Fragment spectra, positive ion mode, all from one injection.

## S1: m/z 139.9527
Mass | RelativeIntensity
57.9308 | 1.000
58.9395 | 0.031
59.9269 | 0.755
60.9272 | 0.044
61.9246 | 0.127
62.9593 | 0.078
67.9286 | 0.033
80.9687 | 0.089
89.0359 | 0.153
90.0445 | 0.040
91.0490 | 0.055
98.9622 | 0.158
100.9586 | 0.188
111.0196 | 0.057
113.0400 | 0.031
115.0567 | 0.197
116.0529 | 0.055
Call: Reads as inorganic or metal-containing ion. A better scan would help confirm this. Estimated probability 0.78. Observed at 7.9 min.

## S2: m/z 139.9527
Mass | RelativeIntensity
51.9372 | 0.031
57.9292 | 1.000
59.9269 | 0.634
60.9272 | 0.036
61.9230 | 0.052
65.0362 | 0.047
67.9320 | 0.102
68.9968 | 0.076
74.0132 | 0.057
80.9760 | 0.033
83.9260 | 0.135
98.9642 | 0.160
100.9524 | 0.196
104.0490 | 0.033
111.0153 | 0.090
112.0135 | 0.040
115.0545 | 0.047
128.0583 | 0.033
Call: Reads as inorganic or metal-containing ion. A better scan would help confirm this. Estimated probability 0.78. Observed at 9.1 min.

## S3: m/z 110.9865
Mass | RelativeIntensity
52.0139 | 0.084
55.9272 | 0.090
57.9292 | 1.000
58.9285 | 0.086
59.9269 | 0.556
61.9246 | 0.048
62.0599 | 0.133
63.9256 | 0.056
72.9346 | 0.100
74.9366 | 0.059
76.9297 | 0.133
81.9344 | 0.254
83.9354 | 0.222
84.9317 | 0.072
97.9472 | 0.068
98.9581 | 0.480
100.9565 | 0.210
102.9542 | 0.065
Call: Reads as inorganic or metal-containing ion. Estimated probability 0.80. Observed at 9.9 min.

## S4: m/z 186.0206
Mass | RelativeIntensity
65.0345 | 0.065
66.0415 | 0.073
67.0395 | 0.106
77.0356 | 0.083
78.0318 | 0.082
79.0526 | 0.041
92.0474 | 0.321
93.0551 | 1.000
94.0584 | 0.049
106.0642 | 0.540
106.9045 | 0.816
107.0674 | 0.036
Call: Neutral losses: SO3 to 106.0642. Observed at 10.4 min.

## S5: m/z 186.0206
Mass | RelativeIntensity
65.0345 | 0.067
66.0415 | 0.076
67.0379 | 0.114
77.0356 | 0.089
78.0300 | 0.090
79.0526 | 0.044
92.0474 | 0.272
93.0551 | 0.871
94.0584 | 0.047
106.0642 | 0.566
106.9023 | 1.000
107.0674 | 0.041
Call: Neutral losses: SO3 to 106.0642. Observed at 10.7 min.

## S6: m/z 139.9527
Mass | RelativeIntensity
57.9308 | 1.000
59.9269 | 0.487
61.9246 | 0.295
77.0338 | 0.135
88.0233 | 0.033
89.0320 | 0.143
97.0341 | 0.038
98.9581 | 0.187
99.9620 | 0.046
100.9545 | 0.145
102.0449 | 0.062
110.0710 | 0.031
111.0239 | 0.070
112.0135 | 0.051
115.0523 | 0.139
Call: Reads as inorganic or metal-containing ion. A better scan would help confirm this. Estimated probability 0.78. Observed at 10.8 min.

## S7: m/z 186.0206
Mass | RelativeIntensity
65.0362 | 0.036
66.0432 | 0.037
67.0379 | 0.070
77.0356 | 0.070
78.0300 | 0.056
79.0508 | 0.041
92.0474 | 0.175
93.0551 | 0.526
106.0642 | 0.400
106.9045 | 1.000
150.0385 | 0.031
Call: Neutral losses: SO3 to 106.0642. Observed at 11.5 min.

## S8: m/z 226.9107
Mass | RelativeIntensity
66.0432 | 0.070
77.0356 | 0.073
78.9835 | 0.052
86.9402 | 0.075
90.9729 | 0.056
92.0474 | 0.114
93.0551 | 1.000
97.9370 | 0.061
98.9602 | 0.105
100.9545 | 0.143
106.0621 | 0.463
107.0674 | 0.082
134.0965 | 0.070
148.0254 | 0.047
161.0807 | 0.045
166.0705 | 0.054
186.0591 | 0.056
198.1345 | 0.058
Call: Unknown. Observed at 12.5 min.

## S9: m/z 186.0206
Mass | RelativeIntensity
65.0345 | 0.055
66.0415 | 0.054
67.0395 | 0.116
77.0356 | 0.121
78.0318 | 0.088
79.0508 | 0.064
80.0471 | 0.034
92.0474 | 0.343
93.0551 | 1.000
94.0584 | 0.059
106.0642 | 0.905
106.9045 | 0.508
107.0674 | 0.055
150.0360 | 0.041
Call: Neutral losses: SO3 to 106.0642. Observed at 12.6 min.

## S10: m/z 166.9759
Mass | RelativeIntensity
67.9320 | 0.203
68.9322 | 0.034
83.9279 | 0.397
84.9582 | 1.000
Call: Reads as inorganic or metal-containing ion. Estimated probability 0.80. Observed at 12.8 min.

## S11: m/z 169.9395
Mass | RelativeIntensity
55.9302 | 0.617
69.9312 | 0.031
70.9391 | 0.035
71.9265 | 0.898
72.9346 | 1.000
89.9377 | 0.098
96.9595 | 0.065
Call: Reads as inorganic or metal-containing ion. Estimated probability 0.80. Observed at 13.5 min.

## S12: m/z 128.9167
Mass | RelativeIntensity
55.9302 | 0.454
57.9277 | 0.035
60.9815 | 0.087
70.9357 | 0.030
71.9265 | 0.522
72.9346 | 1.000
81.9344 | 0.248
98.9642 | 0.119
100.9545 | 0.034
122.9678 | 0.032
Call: Reads as inorganic or metal-containing ion. Estimated probability 0.80. Observed at 13.7 min.

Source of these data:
Organism: Tasmannia piperita
Instrument: Xevo G2 XS Tof
Preparation in this study: Plant extract analysed by UPLC-QTOF (Xevo G2 XS) in data-dependent acquisition mode.
Material: plant extract
Dataset: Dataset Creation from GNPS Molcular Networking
